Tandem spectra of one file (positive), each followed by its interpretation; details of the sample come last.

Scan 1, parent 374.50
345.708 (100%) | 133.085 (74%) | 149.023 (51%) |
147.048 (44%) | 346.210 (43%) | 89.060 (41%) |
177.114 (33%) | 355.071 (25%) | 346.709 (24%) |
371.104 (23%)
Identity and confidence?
Reads as siloxane background ion. A better scan would help confirm this. Observed at 554 s.

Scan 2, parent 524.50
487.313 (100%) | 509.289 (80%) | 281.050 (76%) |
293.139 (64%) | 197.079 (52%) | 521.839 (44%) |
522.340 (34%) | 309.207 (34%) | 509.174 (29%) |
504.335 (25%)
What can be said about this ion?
Reads as siloxane background ion. A better scan would help confirm this. Observed at 554 s.

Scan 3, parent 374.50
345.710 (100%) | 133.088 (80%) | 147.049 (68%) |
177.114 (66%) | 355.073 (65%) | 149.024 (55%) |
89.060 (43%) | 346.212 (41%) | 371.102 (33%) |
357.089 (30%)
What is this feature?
Reads as siloxane background ion. A better scan would help confirm this. Observed at 555 s.

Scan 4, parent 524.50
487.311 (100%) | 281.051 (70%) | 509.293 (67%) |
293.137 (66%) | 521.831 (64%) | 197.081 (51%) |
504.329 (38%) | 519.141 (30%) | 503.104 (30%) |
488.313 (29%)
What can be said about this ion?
Reads as siloxane background ion. A better scan would help confirm this. Observed at 555 s.

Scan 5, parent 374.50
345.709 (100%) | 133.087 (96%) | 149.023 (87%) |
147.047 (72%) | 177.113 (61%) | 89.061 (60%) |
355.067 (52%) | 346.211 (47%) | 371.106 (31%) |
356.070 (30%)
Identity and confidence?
Reads as siloxane background ion. A better scan would help confirm this. Observed at 556 s.

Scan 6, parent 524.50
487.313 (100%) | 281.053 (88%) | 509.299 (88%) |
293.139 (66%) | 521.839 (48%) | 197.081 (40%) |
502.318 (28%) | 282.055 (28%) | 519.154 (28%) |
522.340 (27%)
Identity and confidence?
Reads as siloxane background ion. A better scan would help confirm this. Observed at 556 s.

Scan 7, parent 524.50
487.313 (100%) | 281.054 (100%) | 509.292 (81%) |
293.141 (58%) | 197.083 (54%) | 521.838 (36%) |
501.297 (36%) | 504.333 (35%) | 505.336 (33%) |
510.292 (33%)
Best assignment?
Reads as siloxane background ion. A better scan would help confirm this. Observed at 556 s.

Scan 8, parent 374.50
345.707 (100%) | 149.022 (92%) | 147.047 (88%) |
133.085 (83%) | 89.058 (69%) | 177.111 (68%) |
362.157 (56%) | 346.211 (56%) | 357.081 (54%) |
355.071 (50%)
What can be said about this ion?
Reads as siloxane background ion. A better scan would help confirm this. Observed at 557 s.

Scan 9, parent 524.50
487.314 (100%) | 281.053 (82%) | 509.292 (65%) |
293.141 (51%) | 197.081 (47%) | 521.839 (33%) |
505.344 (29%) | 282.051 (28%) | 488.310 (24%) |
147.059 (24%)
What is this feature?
Reads as siloxane background ion. A better scan would help confirm this. Observed at 557 s.

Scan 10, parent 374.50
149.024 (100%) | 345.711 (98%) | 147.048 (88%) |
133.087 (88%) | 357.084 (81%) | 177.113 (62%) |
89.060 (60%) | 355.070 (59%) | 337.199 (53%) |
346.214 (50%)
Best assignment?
Reads as siloxane background ion. A better scan would help confirm this. Observed at 558 s.

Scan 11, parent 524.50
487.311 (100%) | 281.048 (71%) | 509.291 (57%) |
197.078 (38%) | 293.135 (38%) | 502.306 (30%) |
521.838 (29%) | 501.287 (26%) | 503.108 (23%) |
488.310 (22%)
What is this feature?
Reads as siloxane background ion. A better scan would help confirm this. Observed at 558 s.

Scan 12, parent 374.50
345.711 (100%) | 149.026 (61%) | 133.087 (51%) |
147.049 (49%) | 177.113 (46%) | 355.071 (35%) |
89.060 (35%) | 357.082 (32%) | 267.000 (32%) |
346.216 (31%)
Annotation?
Reads as siloxane background ion. A better scan would help confirm this. Observed at 558 s.

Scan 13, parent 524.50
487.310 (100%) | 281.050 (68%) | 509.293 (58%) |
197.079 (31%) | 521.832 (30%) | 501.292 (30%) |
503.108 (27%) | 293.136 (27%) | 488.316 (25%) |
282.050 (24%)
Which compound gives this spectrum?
Reads as siloxane background ion. A better scan would help confirm this. Observed at 559 s.

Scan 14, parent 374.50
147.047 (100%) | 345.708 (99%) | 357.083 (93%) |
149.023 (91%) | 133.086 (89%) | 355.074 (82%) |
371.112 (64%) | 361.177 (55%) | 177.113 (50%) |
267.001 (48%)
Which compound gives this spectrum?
Reads as siloxane background ion. A better scan would help confirm this. Observed at 559 s.

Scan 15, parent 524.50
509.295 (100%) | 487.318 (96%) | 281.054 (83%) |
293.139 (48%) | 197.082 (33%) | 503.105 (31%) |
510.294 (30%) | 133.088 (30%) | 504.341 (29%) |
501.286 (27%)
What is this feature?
Reads as siloxane background ion. A better scan would help confirm this. Observed at 559 s.

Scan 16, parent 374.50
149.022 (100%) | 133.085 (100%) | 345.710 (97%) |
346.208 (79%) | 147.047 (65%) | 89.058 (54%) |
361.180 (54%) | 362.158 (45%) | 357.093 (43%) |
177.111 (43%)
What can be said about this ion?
Reads as siloxane background ion. A better scan would help confirm this. Observed at 560 s.

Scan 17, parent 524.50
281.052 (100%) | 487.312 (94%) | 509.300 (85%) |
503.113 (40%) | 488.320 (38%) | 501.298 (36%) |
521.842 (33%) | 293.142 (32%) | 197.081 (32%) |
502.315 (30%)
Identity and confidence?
Reads as siloxane background ion. A better scan would help confirm this. Observed at 560 s.

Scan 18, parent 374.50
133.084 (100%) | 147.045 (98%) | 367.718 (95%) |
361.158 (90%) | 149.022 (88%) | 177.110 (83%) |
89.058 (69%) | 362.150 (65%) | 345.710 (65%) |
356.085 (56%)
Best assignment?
Reads as siloxane background ion. A better scan would help confirm this. Observed at 561 s.

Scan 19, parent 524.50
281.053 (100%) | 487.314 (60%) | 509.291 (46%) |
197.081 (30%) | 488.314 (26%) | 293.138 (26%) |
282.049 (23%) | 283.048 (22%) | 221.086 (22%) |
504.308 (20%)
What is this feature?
Reads as siloxane background ion. A better scan would help confirm this. Observed at 561 s.

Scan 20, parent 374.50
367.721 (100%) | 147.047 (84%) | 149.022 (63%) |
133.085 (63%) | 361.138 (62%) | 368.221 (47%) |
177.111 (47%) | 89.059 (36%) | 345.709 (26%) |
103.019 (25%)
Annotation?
Reads as siloxane background ion. A better scan would help confirm this. Observed at 561 s.

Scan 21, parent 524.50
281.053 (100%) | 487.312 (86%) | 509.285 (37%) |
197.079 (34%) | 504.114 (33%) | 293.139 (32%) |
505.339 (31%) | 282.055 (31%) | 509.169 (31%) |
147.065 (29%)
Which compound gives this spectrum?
Reads as siloxane background ion. A better scan would help confirm this. Observed at 561 s.

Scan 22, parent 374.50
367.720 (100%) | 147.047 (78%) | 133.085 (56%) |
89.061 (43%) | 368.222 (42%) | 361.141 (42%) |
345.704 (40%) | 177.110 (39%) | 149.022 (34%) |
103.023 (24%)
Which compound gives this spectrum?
Reads as siloxane background ion. A better scan would help confirm this. Observed at 562 s.

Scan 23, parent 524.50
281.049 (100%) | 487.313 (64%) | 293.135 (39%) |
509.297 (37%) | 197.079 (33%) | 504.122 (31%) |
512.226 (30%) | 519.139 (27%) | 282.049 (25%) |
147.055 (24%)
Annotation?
Reads as siloxane background ion. A better scan would help confirm this. Observed at 562 s.

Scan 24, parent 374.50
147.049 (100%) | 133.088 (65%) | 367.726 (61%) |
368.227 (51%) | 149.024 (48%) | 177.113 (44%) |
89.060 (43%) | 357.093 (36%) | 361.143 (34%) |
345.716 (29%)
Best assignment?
Reads as siloxane background ion. A better scan would help confirm this. Observed at 563 s.

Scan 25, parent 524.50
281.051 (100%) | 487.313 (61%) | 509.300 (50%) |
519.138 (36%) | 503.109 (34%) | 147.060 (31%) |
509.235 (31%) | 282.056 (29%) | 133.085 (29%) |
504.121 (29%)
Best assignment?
Reads as siloxane background ion. A better scan would help confirm this. Observed at 563 s.

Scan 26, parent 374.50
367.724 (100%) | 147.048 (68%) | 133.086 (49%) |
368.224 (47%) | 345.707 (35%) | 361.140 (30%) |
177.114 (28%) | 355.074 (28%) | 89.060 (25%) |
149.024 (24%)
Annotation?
Reads as siloxane background ion. A better scan would help confirm this. Observed at 563 s.

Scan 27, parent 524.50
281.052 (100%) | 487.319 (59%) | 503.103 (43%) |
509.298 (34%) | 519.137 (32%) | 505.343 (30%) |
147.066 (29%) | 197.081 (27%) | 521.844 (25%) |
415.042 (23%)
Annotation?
Reads as siloxane background ion. A better scan would help confirm this. Observed at 563 s.

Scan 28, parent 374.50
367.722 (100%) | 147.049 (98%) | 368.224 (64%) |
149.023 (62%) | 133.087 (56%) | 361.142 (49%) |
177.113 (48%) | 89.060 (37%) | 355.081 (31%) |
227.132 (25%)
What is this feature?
Reads as siloxane background ion. A better scan would help confirm this. Observed at 564 s.

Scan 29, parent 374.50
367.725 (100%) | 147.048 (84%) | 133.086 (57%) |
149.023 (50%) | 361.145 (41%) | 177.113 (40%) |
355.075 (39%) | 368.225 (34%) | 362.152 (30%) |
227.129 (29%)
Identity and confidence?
Reads as siloxane background ion. A better scan would help confirm this. Observed at 565 s.

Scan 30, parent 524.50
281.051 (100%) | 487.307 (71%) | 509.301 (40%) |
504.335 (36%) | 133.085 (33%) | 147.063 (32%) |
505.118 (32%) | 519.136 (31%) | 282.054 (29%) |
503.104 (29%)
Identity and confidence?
Reads as siloxane background ion. A better scan would help confirm this. Observed at 565 s.

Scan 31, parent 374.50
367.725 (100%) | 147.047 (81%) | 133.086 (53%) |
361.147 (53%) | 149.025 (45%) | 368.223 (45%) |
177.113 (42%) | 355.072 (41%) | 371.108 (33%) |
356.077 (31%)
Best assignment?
Reads as siloxane background ion. A better scan would help confirm this. Observed at 565 s.

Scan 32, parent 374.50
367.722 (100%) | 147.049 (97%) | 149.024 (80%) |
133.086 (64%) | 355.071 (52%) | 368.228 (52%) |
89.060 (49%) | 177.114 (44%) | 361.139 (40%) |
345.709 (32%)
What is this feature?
Reads as siloxane background ion. A better scan would help confirm this. Observed at 566 s.

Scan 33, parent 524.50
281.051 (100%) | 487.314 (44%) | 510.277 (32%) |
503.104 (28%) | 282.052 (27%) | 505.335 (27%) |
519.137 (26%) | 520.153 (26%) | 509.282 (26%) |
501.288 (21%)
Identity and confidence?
Reads as siloxane background ion. A better scan would help confirm this. Observed at 566 s.

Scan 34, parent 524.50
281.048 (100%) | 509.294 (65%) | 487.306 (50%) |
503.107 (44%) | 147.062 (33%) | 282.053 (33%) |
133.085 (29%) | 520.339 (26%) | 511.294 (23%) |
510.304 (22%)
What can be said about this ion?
Reads as siloxane background ion. A better scan would help confirm this. Observed at 567 s.

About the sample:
Sample origin: Homo sapiens
MS platform: TripleTOF 5600+
Sample: method: SWATH positive mode; clinical group: NASH without carcinoma; material: serum
Dataset: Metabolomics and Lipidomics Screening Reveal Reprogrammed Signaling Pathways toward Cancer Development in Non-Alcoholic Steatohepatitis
